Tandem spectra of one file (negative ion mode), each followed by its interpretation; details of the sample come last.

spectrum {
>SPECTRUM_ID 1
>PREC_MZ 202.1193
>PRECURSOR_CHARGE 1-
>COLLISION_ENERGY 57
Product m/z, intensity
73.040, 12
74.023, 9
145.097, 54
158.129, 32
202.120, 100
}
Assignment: Likely GK dipeptide, NCCCCC(NC(=O)CN)C(=O)O or a close isomer (C8H17N3O3, [M-H]-). Class: Carboxylic acids and derivatives. Confidence 0.72. tR 181 s.
Ranked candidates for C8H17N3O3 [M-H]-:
- 72% GK dipeptide, NCCCCC(NC(=O)CN)C(=O)O
- 3% N(6)-glycyl-lysine, NCC(=O)NCCCCC(N)C(=O)O
- 25% other
Peak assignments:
- 73.040 C2H5N2O-
- 74.023 C2H4NO2-
- 145.097 C6H13N2O2-
- 158.129 C7H16N3O-
- 202.120 C8H16N3O3- precursor

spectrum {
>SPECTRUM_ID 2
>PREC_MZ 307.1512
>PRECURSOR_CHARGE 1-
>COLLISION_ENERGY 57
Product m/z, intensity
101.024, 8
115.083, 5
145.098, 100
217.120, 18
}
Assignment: [M-H]- of C12H24N2O7, probably fructosyl-lysine, NC(CCCCNCC(=O)C(O)C(O)C(O)CO)C(=O)O. Class: Carboxylic acids and derivatives. Confidence 0.85. tR 181 s.
Ranked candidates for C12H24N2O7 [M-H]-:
- 85% fructosyl-lysine, NC(CCCCNCC(=O)C(O)C(O)C(O)CO)C(=O)O
- 15% other
Peak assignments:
- 101.024 C4H5O3-
- 145.098 C6H13N2O2-
- 217.120 C9H17N2O4-

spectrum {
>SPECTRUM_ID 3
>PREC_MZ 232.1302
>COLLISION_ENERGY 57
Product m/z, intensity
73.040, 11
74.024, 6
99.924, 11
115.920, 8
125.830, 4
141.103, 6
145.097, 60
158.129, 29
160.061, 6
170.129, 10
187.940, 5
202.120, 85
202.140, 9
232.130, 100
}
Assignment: Tentatively Seryl-lysine, NCCCCC(NC(=O)C(N)CO)C(=O)O or a related isomer (C9H19N3O4, [M-H]-). Class: Carboxylic acids and derivatives. Confidence 0.69. tR 182 s.
Ranked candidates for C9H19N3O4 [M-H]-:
- 69% Seryl-lysine, NCCCCC(NC(=O)C(N)CO)C(=O)O
- 31% other
Peak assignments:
- 73.040 C2H5N2O-
- 74.024 C2H4NO2-
- 141.103 C7H13N2O-
- 145.097 C6H13N2O2-
- 158.129 C7H16N3O-
- 160.061 C6H10NO4-
- 170.129 C8H16N3O-
- 202.120 C8H16N3O3-
- 232.130 C9H18N3O4- precursor

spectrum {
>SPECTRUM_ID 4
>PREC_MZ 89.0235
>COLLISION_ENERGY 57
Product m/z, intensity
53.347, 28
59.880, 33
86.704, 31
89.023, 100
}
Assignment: Composition C3H5O3-; not identified further. May be an in-source fragment. tR 183 s.

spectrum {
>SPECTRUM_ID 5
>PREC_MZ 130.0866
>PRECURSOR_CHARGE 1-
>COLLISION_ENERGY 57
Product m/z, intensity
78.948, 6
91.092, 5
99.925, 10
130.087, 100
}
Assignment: Best ion formula, uncertain: C6H12NO2-. tR 184 s.

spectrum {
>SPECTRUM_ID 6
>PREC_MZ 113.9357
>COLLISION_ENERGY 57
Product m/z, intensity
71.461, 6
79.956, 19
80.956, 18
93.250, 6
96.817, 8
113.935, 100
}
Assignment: Reads as inorganic or metal-containing ion. This scan alone may not settle the call. Confidence 0.78. tR 184 s.

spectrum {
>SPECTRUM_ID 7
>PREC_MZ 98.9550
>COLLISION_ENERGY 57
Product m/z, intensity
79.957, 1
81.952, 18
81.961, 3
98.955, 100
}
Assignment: Reads as inorganic or metal-containing ion. This scan alone may not settle the call. Confidence 0.78. tR 184 s.

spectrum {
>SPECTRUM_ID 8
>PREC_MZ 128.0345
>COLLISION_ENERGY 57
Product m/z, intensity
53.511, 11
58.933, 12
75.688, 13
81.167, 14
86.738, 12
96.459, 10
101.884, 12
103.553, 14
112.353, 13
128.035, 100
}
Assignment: Best ion formula, uncertain: C5H6NO3-. This scan alone may not settle the call. Some main peaks are unassigned, so the spectrum may be mixed. tR 184 s.

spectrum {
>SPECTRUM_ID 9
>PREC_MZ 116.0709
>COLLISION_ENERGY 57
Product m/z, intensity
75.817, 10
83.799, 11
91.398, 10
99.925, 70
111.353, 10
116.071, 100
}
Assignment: Best ion formula, uncertain: C5H10NO2-. This scan alone may not settle the call. tR 185 s.

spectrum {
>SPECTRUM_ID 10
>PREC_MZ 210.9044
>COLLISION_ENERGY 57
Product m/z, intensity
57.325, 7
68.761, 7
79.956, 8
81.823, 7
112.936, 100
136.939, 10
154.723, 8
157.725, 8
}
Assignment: Reads as inorganic or metal-containing ion. Confidence 0.80. tR 185 s.

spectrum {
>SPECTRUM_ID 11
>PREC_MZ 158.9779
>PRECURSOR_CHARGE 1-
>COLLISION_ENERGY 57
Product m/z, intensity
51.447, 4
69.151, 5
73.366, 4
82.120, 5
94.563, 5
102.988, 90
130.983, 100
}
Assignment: Probably not a sample metabolite as such: magnesium adduct ion, MgC3H3O6-. This scan alone may not settle the call. Confidence 0.84. tR 185 s.

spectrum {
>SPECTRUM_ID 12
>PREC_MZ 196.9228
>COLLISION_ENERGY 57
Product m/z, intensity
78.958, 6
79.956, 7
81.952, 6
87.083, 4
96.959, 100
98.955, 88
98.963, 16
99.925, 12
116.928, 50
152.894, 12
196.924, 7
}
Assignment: Reads as inorganic or metal-containing ion. Confidence 0.80. tR 185 s.

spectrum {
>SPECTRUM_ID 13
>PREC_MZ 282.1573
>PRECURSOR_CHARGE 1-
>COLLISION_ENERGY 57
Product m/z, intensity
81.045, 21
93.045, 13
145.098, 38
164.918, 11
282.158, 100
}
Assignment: Likely formula C12H21N5O3 ([M-H]-, ion C12H20N5O3-). Class: Carboxylic acids and derivatives. Confidence 0.81. tR 185 s.
Ranked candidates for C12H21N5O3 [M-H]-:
- 22% Histidinyl-Lysine, NCCCCC(NC(=O)C(N)Cc1c[nH]cn1)C(=O)O
- 5% lysylhistidine, NCCCCC(N)C(=O)NC(Cc1cnc[nH]1)C(=O)O
- 73% other
Peak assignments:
- 81.045 C4H5N2-
- 93.045 C5H5N2-
- 145.098 C6H13N2O2-
- 282.158 C12H20N5O3- precursor

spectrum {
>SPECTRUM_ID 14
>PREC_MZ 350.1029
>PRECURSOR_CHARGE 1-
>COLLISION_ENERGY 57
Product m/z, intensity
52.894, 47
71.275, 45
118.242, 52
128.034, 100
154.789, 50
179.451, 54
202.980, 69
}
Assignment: Best ion formula, uncertain: C20H16NO5-. Some main peaks are unassigned, so the spectrum may be mixed. tR 186 s.

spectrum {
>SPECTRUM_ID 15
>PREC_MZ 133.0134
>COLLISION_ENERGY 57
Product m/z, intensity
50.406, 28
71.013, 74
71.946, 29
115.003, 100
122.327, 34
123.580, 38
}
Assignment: Composition C4H5O5-; not identified further. Confidence 0.96. tR 186 s.
Peak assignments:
- 71.013 C3H3O2-
- 115.003 C4H3O4-

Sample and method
Mass spectrometer: Thermo Q Exactive HF hybrid Orbitrap
Dose: 20 µM
Treatment: Zolmitriptan
Material: bacterial growth medium
Medium: Brain Heart Infusion
Run type: medium control
Run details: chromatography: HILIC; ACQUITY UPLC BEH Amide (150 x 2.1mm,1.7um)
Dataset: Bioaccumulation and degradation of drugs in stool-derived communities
